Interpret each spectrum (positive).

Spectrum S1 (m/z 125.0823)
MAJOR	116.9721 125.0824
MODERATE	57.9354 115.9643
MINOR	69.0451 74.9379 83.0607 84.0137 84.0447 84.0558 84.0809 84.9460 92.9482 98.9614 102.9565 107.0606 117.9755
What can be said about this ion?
Main product ions: 84.0558 C3H6N3+, 83.0607 C4H7N2+. Best ion formula, uncertain: C5H9N4+. Eluted at 11.7 min.

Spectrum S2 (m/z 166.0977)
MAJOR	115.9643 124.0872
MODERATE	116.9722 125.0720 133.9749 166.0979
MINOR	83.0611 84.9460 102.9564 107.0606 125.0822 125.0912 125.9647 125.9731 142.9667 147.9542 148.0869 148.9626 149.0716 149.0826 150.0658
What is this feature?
Losses from the precursor: C2H2O to 124.0872. The ion is C8H12N3O+. A better scan would help confirm this. Eluted at 11.7 min.

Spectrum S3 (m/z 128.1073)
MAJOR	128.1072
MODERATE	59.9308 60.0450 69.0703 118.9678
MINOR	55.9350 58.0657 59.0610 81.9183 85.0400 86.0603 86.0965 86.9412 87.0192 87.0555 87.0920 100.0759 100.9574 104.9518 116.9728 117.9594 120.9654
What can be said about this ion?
Losses from the precursor: C2H4 to 100.0759, C5H8 to 60.0450. Ion C7H14NO+, likely [M+H]+ of C7H13NO; structure open. A better scan would help confirm this. Eluted at 11.7 min.
Ranked candidates: 0.06 N-cyclopentylacetamide, CC(=O)NC1CCCC1 as [M+H]+; 0.03 N-[(E)-pent-3-en-2-yl]acetamide, CC=CC(C)NC(C)=O as [M+H]+; 0.03 N-[(2S,3S)-3-hydroxypentan-2-yl]acetamide, CCC(O)C(C)NC(C)=O as [M+H-H2O]+; 0.88 something else

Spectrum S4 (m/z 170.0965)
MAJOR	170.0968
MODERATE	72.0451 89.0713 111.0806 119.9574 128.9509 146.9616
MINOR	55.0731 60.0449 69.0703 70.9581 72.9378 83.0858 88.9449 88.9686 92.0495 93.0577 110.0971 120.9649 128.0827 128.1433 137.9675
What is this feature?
Losses from the precursor: C6H6 to 92.0495. The ion is C12H12N+. Eluted at 11.7 min.

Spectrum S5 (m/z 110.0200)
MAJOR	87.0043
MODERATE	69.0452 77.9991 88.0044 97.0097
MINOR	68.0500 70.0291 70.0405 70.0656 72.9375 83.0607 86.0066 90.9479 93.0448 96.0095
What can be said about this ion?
Likely magnesium adduct ion: MgC2H4N3O+. A better scan would help confirm this. Eluted at 11.8 min.

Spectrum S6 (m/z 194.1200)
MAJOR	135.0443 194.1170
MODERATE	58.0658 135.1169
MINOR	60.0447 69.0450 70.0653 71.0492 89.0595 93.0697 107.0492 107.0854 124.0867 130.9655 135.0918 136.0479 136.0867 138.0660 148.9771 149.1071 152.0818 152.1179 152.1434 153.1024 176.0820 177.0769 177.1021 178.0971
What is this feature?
Fragment formulas: 135.1169 C10H15+, 135.0443 C8H7O2+, 107.0854 C8H11+, 93.0697 C7H9+, 58.0658 C3H8N+. Best ion formula, uncertain: C11H16NO2+. Eluted at 11.8 min.

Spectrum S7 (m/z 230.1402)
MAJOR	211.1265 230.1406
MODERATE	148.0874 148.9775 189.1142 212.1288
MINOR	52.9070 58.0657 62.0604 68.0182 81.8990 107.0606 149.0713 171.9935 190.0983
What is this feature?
Assigned ions: 189.1142 C10H13N4+, 148.0874 C8H10N3+, 107.0606 C6H7N2+, 58.0657 C3H8N+. Best ion formula, uncertain: C12H16N5+. Eluted at 11.8 min.

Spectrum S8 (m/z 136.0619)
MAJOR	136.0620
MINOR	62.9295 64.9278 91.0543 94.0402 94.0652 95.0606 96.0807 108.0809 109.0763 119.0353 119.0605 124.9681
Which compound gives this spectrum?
Losses from the precursor: NH3 to 119.0353. Fragment formulas: 119.0353 C5H3N4+, 94.0402 C4H4N3+. The ion is C5H6N5+. Eluted at 11.8 min.

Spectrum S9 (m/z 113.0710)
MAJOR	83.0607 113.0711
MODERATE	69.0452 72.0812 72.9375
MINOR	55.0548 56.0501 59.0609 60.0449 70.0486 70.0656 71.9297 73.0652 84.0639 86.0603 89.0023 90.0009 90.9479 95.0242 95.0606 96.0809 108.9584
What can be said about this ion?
Losses from the precursor: CH2O to 83.0607. Fragment formulas: 83.0607 C4H7N2+, 69.0452 C3H5N2+, 60.0449 C2H6NO+, 59.0609 C2H7N2+, 55.0548 C4H7+. Ion C5H9N2O+, likely [M+H]+ of C5H8N2O; structure open. Eluted at 11.8 min.

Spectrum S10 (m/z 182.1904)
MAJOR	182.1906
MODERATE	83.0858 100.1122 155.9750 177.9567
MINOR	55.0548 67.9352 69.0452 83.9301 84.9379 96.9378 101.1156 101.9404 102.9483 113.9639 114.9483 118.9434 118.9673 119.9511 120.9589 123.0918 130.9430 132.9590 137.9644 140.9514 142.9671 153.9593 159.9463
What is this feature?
Peaks explained: 100.1122 C6H14N+, 83.0858 C6H11+, 55.0548 C4H7+. The ion is C12H24N+. Eluted at 11.8 min.

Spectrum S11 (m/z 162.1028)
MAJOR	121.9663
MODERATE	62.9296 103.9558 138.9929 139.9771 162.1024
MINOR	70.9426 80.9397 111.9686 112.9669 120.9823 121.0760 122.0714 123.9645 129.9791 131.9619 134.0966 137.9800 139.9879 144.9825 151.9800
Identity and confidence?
Likely inorganic or metal-containing ion. A better scan would help confirm this. Eluted at 11.8 min.

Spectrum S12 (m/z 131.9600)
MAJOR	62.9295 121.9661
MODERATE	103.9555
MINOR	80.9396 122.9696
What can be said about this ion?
Likely inorganic or metal-containing ion. Eluted at 11.8 min.

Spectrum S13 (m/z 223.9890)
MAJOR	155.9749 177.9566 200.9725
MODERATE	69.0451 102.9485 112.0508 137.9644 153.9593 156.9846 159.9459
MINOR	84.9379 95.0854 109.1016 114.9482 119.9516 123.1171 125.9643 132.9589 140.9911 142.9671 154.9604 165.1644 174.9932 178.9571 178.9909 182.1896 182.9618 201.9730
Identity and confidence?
Likely inorganic or metal-containing ion. Eluted at 11.8 min.

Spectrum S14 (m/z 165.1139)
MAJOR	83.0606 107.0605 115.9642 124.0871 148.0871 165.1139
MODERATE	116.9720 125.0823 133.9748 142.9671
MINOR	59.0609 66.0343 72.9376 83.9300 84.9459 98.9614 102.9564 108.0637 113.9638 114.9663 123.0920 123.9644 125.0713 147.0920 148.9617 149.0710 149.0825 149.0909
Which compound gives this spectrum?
Losses from the precursor: NH3 to 148.0871. Main product ions: 148.0871 C8H10N3+, 107.0605 C6H7N2+. Best ion formula, uncertain: C8H13N4+. Eluted at 11.8 min.

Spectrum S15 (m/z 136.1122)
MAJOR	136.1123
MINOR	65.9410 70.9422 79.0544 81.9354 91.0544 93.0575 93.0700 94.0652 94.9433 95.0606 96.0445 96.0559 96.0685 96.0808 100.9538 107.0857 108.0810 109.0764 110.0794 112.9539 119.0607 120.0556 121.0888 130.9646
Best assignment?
Losses from the precursor: C2H4 to 108.0810, C3H6 to 94.0652, C2H7N to 91.0544. Main product ions: 108.0810 C7H10N+, 96.0808 C6H10N+. The ion is C9H14N+. Eluted at 11.8 min.

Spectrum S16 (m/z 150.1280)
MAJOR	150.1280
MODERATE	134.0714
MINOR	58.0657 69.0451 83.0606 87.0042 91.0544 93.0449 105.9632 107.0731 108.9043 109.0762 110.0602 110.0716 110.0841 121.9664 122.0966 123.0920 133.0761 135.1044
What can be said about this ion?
Losses from the precursor: C2H4 to 122.0966, C3H9N to 91.0544. Main product ions: 122.0966 C8H12N+, 91.0544 C7H7+, 58.0657 C3H8N+. The ion is C10H16N+. Eluted at 11.8 min.

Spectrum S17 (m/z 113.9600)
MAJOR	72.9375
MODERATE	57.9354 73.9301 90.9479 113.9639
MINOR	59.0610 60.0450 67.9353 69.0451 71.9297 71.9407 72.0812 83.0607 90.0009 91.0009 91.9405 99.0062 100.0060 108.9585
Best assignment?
Likely inorganic or metal-containing ion. Eluted at 11.8 min.

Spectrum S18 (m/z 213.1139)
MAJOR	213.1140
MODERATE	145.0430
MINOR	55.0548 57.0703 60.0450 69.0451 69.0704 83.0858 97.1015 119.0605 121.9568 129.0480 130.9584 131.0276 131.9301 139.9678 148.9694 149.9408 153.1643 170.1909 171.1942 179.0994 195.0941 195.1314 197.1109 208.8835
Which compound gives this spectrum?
Best ion formula, uncertain: C12H13N4+. This ion alone may not settle the call. Eluted at 11.8 min.

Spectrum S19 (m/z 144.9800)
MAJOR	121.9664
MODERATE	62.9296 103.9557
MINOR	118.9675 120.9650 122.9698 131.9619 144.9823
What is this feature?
Likely inorganic or metal-containing ion. A better scan would help confirm this. Eluted at 11.8 min.

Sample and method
Organism: Mus musculus
Instrument: Q Exactive
Preparation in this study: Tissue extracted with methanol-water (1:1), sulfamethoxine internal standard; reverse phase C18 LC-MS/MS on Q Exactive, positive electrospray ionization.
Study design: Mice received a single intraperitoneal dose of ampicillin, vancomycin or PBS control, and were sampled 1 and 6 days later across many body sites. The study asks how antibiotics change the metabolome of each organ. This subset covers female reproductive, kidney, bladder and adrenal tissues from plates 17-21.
Material: vagina
Method: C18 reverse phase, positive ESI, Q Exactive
Extract: methanol-water (1:1)
Sex: female
Project: ABX 3D Mouse Plates 17-21
Keywords: Antibiotics, mouse models
Accession: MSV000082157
